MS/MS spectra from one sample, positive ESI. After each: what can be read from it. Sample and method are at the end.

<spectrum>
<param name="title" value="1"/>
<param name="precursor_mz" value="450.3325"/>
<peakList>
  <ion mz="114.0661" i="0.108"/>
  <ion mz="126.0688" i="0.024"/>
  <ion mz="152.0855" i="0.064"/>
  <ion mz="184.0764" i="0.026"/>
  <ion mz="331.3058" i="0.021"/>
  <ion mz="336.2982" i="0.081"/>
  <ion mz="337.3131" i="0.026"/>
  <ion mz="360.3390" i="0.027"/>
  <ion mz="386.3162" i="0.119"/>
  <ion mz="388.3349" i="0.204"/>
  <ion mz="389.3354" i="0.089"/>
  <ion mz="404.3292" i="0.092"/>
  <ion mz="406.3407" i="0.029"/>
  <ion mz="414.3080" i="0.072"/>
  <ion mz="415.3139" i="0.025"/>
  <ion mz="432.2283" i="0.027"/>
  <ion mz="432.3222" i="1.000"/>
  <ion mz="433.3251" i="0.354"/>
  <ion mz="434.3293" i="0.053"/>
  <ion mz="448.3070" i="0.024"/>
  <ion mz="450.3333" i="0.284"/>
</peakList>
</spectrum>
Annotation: Tentative composition C23H49NO5P+. Another ion of the same compound would help confirm this. tR 463 s.

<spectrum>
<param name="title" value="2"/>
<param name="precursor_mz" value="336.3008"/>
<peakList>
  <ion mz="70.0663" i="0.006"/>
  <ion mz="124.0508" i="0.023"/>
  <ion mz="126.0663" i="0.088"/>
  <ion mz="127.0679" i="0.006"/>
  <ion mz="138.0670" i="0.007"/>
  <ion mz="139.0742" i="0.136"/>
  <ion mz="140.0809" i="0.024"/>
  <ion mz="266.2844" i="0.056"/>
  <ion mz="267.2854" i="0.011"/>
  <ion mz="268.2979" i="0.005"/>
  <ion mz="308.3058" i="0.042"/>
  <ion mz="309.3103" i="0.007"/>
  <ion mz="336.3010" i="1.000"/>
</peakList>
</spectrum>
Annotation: Ion C20H38N3O+, likely [M+H]+ of C20H37N3O; structure open. (p = 0.76). tR 464 s.
Annotated peaks: m/z 124.0508 C5H6N3O+; m/z 126.0663 C5H8N3O+; m/z 138.0670 C6H8N3O+ (loss of C14H30); m/z 139.0742 C6H9N3O+•; m/z 266.2844 C18H36N+ (loss of C2H2N2O); m/z 308.3058 C19H38N3+ (loss of CO); m/z 336.3010 precursor

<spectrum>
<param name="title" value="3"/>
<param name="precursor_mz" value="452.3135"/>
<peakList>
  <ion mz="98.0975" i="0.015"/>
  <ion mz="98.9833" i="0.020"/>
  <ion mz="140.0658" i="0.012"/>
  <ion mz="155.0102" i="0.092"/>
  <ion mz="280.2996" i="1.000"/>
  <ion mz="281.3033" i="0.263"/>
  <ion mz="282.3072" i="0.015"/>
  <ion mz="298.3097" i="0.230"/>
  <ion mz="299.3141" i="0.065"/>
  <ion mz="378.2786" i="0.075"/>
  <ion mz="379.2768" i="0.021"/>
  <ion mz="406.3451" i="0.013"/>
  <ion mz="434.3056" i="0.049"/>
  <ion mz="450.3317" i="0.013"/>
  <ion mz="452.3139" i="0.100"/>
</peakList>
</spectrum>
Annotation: Tentatively the lipid LPE O-17:1 (C22H46NO6P, [M+H]+). (p = 0.63). tR 451 s.
Annotated peaks: m/z 155.0102 C3H8O5P+; m/z 280.2996 C19H38N+ (loss of C3H9O6P); m/z 298.3097 C19H40NO+ (loss of C3H7O5P); m/z 378.2786 C19H41NO4P+ (loss of C3H6O2); m/z 452.3139 precursor

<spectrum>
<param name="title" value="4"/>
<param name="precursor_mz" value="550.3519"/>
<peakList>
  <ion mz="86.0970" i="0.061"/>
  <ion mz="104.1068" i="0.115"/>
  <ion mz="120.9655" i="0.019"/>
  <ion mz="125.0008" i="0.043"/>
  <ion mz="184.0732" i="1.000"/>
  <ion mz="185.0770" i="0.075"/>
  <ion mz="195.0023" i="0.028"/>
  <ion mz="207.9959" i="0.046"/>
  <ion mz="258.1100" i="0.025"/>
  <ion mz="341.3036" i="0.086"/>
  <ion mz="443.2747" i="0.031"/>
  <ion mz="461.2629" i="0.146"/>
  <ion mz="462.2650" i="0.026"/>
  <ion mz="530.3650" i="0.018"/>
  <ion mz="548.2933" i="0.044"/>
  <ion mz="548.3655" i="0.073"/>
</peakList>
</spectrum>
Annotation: Small ions: 104.1068 C5H14NO+, 86.0970 C5H12N+. tR 447 s.

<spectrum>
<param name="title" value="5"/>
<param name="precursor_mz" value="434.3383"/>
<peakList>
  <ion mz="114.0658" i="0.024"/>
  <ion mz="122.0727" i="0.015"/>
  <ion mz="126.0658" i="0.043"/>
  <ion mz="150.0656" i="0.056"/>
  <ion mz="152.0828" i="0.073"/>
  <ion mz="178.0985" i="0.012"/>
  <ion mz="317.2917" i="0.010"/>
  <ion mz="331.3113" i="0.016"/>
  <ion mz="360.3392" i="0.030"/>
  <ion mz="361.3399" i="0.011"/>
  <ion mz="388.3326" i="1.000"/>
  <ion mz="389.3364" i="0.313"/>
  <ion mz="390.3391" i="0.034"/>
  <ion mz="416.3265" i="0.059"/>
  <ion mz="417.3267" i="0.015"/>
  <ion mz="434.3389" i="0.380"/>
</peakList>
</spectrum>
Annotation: Ion C25H44N3O3+, likely [M+H]+ of C25H43N3O3; structure open. (p = 0.88). tR 505 s.
Annotated peaks: m/z 126.0658 C5H8N3O+; m/z 150.0656 C7H8N3O+; m/z 152.0828 C7H10N3O+; m/z 388.3326 C24H42N3O+ (loss of CH2O2); m/z 416.3265 C25H42N3O2+ (loss of H2O); m/z 434.3389 precursor

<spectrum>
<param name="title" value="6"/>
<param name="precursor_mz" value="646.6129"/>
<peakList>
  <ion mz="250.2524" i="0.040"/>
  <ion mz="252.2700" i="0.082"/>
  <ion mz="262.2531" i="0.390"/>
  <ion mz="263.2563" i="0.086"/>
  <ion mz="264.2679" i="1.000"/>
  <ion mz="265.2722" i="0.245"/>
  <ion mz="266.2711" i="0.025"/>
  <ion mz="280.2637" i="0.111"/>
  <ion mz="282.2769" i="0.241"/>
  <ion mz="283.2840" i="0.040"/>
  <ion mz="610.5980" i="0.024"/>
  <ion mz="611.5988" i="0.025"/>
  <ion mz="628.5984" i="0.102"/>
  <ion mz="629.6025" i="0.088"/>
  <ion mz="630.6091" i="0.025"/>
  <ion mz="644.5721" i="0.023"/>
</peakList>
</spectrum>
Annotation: Lipid Cer 42:3;O2 (C42H79NO3, [M+H]+); chains and positions are not fixed. This scan alone may not settle the call. (p = 0.92). tR 784 s.
Annotated peaks: m/z 262.2531 C18H32N+; m/z 264.2679 C18H34N+; m/z 280.2637 C18H34NO+

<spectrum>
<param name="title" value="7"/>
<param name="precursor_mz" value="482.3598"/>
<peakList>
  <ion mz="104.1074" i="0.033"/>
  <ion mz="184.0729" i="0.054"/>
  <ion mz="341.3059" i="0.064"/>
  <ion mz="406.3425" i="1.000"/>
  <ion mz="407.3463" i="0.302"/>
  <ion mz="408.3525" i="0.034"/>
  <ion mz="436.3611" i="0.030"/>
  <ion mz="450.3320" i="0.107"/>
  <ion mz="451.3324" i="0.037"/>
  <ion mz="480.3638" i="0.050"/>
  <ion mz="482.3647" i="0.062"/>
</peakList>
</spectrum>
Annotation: Tentative composition C24H53NO6P+. This spectrum alone may not be enough to confirm it. tR 481 s.

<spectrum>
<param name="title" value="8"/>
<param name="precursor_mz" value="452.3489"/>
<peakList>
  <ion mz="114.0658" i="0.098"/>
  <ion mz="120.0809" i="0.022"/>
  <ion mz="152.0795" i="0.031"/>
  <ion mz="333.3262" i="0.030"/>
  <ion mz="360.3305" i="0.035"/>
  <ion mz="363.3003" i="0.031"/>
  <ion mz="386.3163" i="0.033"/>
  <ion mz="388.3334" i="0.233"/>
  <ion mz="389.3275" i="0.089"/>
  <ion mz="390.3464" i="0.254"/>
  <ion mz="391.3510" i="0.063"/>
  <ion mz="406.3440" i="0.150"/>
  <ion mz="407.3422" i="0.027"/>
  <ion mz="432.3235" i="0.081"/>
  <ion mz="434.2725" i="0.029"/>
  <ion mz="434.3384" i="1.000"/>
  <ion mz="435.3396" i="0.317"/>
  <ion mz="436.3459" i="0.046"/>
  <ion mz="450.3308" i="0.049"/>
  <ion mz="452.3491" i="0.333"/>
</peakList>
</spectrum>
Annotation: Ion C25H46N3O4+, likely [M+H]+ of C25H45N3O4; structure open. (p = 0.76). tR 493 s.
Annotated peaks: m/z 114.0658 C4H8N3O+; m/z 388.3334 C24H42N3O+ (loss of CH2O2 + H2O); m/z 406.3440 C24H44N3O2+ (loss of CH2O2); m/z 434.3384 C25H44N3O3+ (loss of H2O); m/z 452.3491 precursor

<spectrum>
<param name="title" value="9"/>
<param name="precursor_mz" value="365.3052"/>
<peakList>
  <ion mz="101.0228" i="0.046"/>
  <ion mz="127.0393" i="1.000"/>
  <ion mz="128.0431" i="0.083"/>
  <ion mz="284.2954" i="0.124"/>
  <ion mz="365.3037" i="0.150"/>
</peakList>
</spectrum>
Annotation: Ion C23H41O3+, likely [M+H]+ of C23H40O3; structure open. (p = 0.73). tR 610 s.
Ranked candidates for C23H40O3 [M+H]+: 4-hydroxy-6-(11-methylheptadecyl)-pyran-2-one, CCCCCCC(C)CCCCCCCCCCc1cc(O)cc(=O)o1 (0.25); 4-hydroxy-5-methyl-6-heptadecylpyran-2-one, CCCCCCCCCCCCCCCCCc1oc(=O)cc(O)c1C (0.07); other (0.68)
Annotated peaks: m/z 101.0228 C4H5O3+; m/z 127.0393 C6H7O3+; m/z 365.3037 precursor

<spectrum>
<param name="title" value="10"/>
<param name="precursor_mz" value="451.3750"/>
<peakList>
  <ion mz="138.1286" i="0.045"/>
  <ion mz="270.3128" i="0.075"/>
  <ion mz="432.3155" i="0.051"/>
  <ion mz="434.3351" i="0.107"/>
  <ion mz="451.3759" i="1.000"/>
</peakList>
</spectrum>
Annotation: Tentative composition C26H52NaO4+. This scan alone may not settle the call. tR 586 s.

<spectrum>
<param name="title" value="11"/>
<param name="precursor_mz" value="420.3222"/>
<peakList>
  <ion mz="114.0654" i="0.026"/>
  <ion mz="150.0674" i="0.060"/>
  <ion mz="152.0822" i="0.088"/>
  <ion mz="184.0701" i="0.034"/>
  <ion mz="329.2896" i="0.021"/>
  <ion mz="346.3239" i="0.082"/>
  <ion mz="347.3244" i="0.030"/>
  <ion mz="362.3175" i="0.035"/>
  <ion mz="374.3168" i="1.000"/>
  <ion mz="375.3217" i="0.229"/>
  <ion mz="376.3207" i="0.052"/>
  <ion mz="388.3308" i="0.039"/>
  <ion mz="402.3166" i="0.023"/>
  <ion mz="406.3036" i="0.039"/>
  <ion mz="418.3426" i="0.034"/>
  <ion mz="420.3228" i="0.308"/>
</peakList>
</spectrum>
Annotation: Ion C24H42N3O3+, likely [M+H]+ of C24H41N3O3; structure open. Class: Carboxylic acids and derivatives. (p = 0.88). tR 482 s.
Annotated peaks: m/z 152.0822 C7H10N3O+; m/z 374.3168 C23H40N3O+ (loss of CH2O2); m/z 420.3228 precursor

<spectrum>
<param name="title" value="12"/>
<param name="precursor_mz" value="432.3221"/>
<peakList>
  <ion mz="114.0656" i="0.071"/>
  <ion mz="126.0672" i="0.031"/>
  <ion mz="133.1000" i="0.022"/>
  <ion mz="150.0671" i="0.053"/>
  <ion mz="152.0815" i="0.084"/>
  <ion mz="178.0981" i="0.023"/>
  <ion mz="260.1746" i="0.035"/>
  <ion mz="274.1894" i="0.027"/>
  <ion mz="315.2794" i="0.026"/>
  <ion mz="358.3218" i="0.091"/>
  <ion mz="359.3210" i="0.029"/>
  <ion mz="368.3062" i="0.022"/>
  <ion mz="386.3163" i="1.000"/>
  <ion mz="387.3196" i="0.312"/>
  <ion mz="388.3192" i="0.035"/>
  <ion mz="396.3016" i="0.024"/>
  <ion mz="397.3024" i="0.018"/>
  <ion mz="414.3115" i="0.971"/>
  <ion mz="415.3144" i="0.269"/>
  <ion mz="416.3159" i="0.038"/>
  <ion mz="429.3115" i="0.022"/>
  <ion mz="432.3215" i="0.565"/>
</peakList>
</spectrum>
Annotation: Tentative composition C25H42N3O3+. (p = 0.77). tR 471 s.
Annotated peaks: m/z 114.0656 C4H8N3O+; m/z 150.0671 C7H8N3O+; m/z 152.0815 C7H10N3O+; m/z 358.3218 C23H40N3+ (loss of C2H2O3); m/z 386.3163 C24H40N3O+ (loss of CH2O2); m/z 414.3115 C25H40N3O2+ (loss of H2O); m/z 432.3215 precursor

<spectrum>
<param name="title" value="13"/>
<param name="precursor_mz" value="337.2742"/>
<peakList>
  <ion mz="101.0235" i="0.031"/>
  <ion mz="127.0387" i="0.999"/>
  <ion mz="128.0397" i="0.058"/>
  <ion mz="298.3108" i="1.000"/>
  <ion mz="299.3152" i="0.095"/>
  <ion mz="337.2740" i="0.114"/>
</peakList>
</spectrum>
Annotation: Composition C21H37O3+; not identified further. Possibly formed in the source. tR 576 s.

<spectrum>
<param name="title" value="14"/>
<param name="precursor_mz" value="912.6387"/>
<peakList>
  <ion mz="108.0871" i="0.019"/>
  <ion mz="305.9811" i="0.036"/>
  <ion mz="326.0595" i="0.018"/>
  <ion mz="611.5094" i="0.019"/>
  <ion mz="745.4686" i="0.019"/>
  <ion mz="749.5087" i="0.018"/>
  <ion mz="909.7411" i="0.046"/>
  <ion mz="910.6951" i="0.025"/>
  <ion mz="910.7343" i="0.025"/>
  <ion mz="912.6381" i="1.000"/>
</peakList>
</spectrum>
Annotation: Composition C48H91NNaO13+; not identified further. Another ion of the same compound would help confirm this. tR 643 s.

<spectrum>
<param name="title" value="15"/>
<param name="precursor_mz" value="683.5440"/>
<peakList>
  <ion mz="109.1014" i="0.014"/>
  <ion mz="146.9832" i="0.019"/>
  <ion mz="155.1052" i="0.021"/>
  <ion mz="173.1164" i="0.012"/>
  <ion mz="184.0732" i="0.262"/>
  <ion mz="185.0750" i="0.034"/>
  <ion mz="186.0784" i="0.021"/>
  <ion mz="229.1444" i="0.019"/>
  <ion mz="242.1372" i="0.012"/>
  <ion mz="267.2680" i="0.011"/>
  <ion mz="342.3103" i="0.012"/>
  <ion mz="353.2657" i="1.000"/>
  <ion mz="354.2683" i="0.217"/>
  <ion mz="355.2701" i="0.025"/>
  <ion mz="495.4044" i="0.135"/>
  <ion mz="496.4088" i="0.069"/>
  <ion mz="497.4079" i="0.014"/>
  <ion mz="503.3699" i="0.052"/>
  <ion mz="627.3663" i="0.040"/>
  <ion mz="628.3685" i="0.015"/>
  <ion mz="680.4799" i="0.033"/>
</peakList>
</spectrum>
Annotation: Composition C38H76NaO8+; not identified further. This scan alone may not settle the call. (p = 0.93). tR 509 s.
Annotated peaks: m/z 184.0732 C9H12O4+•; m/z 353.2657 C19H38NaO4+; m/z 495.4044 C28H56NaO5+ (loss of C10H20O3)

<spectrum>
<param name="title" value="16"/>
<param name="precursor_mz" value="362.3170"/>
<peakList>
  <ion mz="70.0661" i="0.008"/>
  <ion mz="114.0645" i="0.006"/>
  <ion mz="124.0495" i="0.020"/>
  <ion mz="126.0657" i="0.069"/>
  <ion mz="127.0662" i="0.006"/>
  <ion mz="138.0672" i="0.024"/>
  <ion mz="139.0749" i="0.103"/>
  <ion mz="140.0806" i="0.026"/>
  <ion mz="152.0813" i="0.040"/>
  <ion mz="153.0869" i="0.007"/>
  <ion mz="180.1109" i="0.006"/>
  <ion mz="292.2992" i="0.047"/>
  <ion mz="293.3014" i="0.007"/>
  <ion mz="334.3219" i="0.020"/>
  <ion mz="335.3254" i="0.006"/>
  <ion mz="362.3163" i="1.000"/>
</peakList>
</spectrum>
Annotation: Mass differences fit CO to 334.3219. Small ions: 126.0657 C5H8N3O+. tR 472 s.

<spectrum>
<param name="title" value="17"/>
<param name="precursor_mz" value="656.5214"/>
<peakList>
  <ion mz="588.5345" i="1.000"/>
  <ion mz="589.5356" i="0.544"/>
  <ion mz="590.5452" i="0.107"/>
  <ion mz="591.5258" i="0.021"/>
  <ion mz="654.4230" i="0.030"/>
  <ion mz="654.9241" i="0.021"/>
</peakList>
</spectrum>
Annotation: Likely inorganic or metal-containing ion. (p = 0.80). tR 725 s.

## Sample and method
Source given for the study: food metagenome
Instrument: maXis
Method: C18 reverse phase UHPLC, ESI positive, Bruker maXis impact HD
Title: GFOP - Food - Beverage - Data set 1
